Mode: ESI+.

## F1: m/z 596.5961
(256.2622, 56) <C16H34NO+>
(274.2715, 29)
(312.3369, 28)
(340.3565, 60) <C22H46NO+>
(369.3486, 159)
(560.5901, 29)
(578.5853, 691) <C38H76NO2+ loss of H2O>
(596.5963, 999) <precursor>
Annotation: Probably Cer 38:0;O2, C38H77NO3, as [M+H]+. RT = 8.2 min

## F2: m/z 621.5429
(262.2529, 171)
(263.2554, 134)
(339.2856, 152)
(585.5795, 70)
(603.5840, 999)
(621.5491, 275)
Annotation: Best ion formula, uncertain: C39H73O5+. Much of the strong signal is not assigned to this ion. RT = 8.1 min

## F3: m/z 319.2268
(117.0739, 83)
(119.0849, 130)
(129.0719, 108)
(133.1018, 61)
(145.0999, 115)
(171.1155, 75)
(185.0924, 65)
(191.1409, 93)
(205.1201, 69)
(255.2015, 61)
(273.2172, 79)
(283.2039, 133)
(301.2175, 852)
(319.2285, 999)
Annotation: By mass alone: 171.1155 C13H15+, 119.0849 C9H11+. RT = 8.5 min

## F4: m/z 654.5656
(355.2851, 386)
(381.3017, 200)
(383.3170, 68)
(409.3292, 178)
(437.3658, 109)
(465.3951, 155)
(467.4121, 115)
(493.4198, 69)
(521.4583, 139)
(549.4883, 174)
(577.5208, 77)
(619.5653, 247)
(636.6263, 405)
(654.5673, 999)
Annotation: The ion is C39H76NO6+. A better scan would help confirm this. RT = 8.4 min

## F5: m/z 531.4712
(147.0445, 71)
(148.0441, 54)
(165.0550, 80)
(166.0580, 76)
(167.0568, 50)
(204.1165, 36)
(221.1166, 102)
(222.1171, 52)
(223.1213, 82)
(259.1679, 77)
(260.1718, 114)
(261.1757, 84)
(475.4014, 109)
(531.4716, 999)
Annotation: Formula candidates: C30H63N2O5+, score 0.11. RT = 8.4 min

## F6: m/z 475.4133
(107.0495, 583) <C7H7O+>
(121.0647, 52) <C8H9O+>
(149.0591, 755) <C9H9O2+>
(163.1130, 197)
(167.0701, 286) <C9H11O3+>
(205.1207, 87) <C13H17O2+>
(419.2366, 46)
(419.3520, 999) <C27H47O3+ loss of C4H8>
(475.4171, 477) <precursor>
Annotation: [M+H]+ of C31H54O3; a weak lead is octadecyl 3-(3-tert-butyl-4-hydroxyphenyl)propanoate, CCCCCCCCCCCCCCCCCCOC(=O)CCc1ccc(O)c(C(C)(C)C)c1 or something close to it. Class: Fatty Acyls. RT = 8.2 min.
Candidates for C31H54O3 [M+H]+, with the chance of each: octadecyl 3-(3-tert-butyl-4-hydroxyphenyl)propanoate, CCCCCCCCCCCCCCCCCCOC(=O)CCc1ccc(O)c(C(C)(C)C)c1 0.58; tetradecyl 3-(3,5-ditert-butyl-4-hydroxyphenyl)propanoate, CCCCCCCCCCCCCCOC(=O)CCc1cc(C(C)(C)C)c(O)c(C(C)(C)C)c1 0.06; octadecan-2-yl 3-(3-tert-butyl-4-hydroxyphenyl)propanoate, CCCCCCCCCCCCCCCCC(C)OC(=O)CCc1ccc(O)c(C(C)(C)C)c1 0.04; octadecyl 3-(2-tert-butyl-4-hydroxyphenyl)propanoate, CCCCCCCCCCCCCCCCCCOC(=O)CCc1ccc(O)cc1C(C)(C)C 0.04; other 0.28

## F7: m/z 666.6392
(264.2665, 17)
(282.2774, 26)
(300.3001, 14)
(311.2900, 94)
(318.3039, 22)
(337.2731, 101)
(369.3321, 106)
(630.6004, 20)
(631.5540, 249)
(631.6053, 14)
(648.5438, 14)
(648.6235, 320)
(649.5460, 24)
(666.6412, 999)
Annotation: The ion is C42H84NO4+. A better scan would help confirm this. RT = 8.2 min

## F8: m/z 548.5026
(107.0488, 193) <C7H7O+>
(149.0585, 436) <C9H9O2+>
(163.1101, 71)
(167.0695, 224) <C9H11O3+>
(219.1723, 41)
(419.3523, 968) <C27H47O3+>
(475.4145, 999) <C31H55O3+ loss of C4H11N>
(531.4741, 137) <C35H63O3+ loss of NH3>
(548.5036, 721) <precursor>
Annotation: [M+NH4]+ of C35H62O3; probably Irganox 1076, CCCCCCCCCCCCCCCCCCOC(=O)CCc1cc(C(C)(C)C)c(O)c(C(C)(C)C)c1 or a near isomer. Class: Fatty Acyls. RT = 8.1 min.
Candidates for C35H62O3 [M+NH4]+, with the chance of each: Irganox 1076, CCCCCCCCCCCCCCCCCCOC(=O)CCc1cc(C(C)(C)C)c(O)c(C(C)(C)C)c1 0.39; octadecyl 3-(2,3-ditert-butyl-4-hydroxyphenyl)propanoate, CCCCCCCCCCCCCCCCCCOC(=O)CCc1ccc(O)c(C(C)(C)C)c1C(C)(C)C 0.03; other 0.58

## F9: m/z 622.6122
(236.2359, 243) <C16H30N+>
(264.2669, 207) <C18H34N+>
(586.5912, 100) <C40H76NO+ loss of 2 H2O>
(604.6013, 999) <C40H78NO2+ loss of H2O>
(622.6110, 254) <precursor>
Annotation: A weak lead: Cer 40:1;O2, C40H79NO3, [M+H]+. RT = 8.5 min

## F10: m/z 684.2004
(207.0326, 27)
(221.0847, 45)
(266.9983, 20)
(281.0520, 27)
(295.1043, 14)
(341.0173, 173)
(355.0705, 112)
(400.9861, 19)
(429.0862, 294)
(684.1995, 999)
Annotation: Likely siloxane background ion. RT = 8.1 min

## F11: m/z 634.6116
(250.2530, 136) <C17H32N+>
(262.2506, 198)
(264.2665, 64) <C18H34N+>
(598.5947, 97)
(616.6017, 999) <C41H78NO2+ loss of H2O>
(634.6112, 390) <precursor>
Annotation: Likely formula C41H79NO3 ([M+H]+, ion C41H80NO3+). Class: Sphingolipids. A better scan would help confirm this. RT = 8.3 min

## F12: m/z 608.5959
(236.2366, 369) <C16H30N+>
(250.2508, 90)
(254.2484, 59) <C16H32NO+>
(572.5718, 110)
(590.5853, 999) <C39H76NO2+ loss of H2O>
(608.5930, 204) <precursor>
Annotation: A weak lead: Cer 39:1;O2, C39H77NO3, [M+H]+. RT = 8.3 min

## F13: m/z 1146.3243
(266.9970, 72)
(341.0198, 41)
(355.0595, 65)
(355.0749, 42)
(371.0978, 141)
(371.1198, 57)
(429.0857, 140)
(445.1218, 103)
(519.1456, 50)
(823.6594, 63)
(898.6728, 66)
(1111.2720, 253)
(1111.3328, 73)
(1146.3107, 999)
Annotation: Likely siloxane background ion. A better scan would help confirm this. RT = 8.1 min

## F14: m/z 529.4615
(147.0433, 168) <C9H7O2+>
(165.0541, 252) <C9H9O3+>
(203.1056, 110) <C13H15O2+>
(221.1160, 271) <C13H17O3+>
(259.1684, 360) <C17H23O2+>
(277.1793, 55) <C17H25O3+>
(473.3951, 154) <C31H53O3+ loss of C4H8>
(529.4595, 999) <precursor>
Annotation: [M+H]+ of C35H60O3; a weak lead is CCCCCCCCCCCCCCCCCCOC(=O)C=Cc1cc(C(C)(C)C)c(O)c(C(C)(C)C)c1 or something close to it. Class: Fatty Acyls. RT = 8.4 min.
Candidates for C35H60O3 [M+H]+, with the chance of each: CCCCCCCCCCCCCCCCCCOC(=O)C=Cc1cc(C(C)(C)C)c(O)c(C(C)(C)C)c1 0.69; other 0.31

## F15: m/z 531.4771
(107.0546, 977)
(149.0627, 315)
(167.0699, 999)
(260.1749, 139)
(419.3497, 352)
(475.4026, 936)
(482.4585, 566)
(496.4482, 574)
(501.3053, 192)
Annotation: Best ion formula, uncertain: C35H63O3+. A better scan would help confirm this. RT = 8.2 min

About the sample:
Organism: Homo sapiens
Run details: material: plasma
Project: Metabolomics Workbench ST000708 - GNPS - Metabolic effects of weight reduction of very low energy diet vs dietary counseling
